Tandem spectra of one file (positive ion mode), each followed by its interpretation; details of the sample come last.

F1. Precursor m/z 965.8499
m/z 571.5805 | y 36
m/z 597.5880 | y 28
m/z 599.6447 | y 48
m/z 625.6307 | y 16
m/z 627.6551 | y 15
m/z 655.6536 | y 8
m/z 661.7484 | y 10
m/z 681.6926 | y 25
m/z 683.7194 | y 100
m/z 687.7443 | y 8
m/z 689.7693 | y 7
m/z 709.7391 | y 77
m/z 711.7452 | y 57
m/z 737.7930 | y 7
Best ion formula, uncertain: C61H114NaO6+. Another ion of the same compound would help confirm this. Elutes at 30.6 min.

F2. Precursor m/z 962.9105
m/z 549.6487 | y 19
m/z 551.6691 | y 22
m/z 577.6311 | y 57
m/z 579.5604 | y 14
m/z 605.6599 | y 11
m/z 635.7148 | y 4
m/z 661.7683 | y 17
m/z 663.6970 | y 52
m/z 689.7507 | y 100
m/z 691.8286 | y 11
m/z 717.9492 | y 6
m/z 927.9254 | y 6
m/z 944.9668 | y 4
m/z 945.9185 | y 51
C61H120NO6+; most likely C61H116O6 as [M+NH4]+. No structure assigned. Likely class: Glycerolipids. Elutes at 31.5 min.
Assigned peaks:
m/z 689.7507 C48H97O+
m/z 605.6599 C42H85O+
m/z 577.6311 C40H81O+

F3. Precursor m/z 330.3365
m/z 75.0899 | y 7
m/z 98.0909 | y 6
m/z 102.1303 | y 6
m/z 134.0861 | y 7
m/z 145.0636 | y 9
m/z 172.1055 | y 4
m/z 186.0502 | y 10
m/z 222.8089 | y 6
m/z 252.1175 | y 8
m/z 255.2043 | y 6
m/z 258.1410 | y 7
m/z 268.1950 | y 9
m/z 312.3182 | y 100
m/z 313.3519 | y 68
Best ion formula, uncertain: C20H44NO2+. Much of the strong signal is not assigned to this ion. Elutes at 31.7 min.

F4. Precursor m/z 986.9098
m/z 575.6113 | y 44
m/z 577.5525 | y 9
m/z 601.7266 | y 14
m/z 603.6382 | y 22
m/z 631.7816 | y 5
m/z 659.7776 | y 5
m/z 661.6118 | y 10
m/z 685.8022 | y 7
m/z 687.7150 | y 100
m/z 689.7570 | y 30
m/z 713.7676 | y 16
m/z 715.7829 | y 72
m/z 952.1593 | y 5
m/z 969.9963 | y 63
Best ion formula, uncertain: C63H120NO6+. Elutes at 30.7 min.

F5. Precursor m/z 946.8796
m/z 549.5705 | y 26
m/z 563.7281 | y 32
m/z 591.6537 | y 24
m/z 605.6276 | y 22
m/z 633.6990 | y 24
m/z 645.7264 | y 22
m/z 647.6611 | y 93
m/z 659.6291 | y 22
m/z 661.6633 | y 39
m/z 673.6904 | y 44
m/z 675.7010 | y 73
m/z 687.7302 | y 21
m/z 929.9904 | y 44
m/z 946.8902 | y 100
Best ion formula, uncertain: C60H116NO6+. Elutes at 30.2 min.

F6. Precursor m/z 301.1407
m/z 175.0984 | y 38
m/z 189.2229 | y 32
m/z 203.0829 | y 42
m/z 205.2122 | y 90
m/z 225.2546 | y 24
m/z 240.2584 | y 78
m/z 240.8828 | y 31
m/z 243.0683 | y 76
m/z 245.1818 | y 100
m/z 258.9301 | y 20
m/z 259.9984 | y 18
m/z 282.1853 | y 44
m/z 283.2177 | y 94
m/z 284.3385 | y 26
Best ion formula, uncertain: C16H22NaO4+. A better scan would help confirm this. Elutes at 31.6 min.

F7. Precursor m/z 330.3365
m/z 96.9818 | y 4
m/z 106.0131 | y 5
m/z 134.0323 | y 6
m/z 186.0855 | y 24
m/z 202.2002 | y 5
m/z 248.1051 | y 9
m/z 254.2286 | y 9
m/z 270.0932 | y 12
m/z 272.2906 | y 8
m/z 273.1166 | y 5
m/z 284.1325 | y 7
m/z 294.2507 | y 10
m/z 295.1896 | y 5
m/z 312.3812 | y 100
Best ion formula, uncertain: C20H44NO2+. Much of the strong signal is not assigned to this ion. Elutes at 31.2 min.

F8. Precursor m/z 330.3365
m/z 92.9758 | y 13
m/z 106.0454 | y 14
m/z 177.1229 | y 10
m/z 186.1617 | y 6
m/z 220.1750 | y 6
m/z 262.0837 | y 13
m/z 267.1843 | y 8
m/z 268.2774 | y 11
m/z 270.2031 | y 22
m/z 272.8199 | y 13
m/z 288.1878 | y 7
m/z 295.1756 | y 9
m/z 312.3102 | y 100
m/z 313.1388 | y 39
Best ion formula, uncertain: C20H44NO2+. Elutes at 30.3 min.

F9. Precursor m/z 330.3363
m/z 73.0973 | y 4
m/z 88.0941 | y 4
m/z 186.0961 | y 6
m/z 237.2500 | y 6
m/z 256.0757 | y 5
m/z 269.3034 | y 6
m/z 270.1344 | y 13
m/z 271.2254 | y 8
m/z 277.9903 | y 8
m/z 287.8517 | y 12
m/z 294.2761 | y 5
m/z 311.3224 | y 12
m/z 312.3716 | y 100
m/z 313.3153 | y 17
Best ion formula, uncertain: C20H44NO2+. Elutes at 30.8 min.

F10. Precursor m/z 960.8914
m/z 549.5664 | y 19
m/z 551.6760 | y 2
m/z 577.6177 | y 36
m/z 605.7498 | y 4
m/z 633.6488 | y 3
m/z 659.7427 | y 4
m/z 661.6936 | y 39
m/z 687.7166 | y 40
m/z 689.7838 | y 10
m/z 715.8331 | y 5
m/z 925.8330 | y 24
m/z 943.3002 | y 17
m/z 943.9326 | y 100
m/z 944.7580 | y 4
Best ion formula, uncertain: C61H118NO6+. A better scan would help confirm this. Elutes at 30.4 min.

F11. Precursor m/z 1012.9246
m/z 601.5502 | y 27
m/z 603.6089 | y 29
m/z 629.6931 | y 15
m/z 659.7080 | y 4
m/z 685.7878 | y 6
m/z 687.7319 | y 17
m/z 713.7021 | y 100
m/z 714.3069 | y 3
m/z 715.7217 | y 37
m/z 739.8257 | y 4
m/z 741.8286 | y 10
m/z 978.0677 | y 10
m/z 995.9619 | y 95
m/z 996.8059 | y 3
Best ion formula, uncertain: C65H122NO6+. Elutes at 30.5 min.

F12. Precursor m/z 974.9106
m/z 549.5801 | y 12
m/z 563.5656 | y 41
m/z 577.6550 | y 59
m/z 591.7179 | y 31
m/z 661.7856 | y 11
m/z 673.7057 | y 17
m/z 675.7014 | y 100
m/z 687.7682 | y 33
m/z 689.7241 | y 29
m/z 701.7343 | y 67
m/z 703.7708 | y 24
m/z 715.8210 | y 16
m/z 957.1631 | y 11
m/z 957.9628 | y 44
Best ion formula, uncertain: C62H120NO6+. Elutes at 31.0 min.

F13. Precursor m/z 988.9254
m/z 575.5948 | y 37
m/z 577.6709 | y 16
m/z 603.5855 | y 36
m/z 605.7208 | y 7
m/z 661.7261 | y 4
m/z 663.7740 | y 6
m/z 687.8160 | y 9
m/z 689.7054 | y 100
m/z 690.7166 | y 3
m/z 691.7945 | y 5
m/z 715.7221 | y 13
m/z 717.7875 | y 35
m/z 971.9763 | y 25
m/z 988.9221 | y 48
Best ion formula, uncertain: C63H122NO6+. Likely class: Glycerolipids. Elutes at 31.7 min.
Assigned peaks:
m/z 988.9221 C63H122NO6+ (precursor)
m/z 717.7875 C50H101O+

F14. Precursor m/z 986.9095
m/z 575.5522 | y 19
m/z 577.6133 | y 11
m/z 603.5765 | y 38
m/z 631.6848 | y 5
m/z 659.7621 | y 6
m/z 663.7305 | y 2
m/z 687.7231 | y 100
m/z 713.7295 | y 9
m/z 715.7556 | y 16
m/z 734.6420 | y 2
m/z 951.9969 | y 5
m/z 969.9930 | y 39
Ion formula C63H120NO6+; adduct and structure open. Likely class: Glycerolipids. A better scan would help confirm this. Elutes at 30.3 min.

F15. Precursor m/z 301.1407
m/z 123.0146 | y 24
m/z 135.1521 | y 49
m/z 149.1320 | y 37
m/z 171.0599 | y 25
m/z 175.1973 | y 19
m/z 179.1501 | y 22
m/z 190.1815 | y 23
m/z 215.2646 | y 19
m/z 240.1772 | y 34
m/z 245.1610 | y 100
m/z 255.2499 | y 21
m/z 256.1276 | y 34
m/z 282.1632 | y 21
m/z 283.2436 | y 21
Best ion formula, uncertain: C16H22NaO4+. A better scan would help confirm this. Much of the strong signal is not assigned to this ion. Elutes at 30.7 min.

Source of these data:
Organism: Homo sapiens
Acquired on: LTQ Orbitrap Velos
Strain: Huh7 cell line
Method: positive ion mode lipidomics, LC-MS/MS
Time: 72 h
Treatment: vehicle (DMSO)
Material: cultured cells (lipid extract)
Study: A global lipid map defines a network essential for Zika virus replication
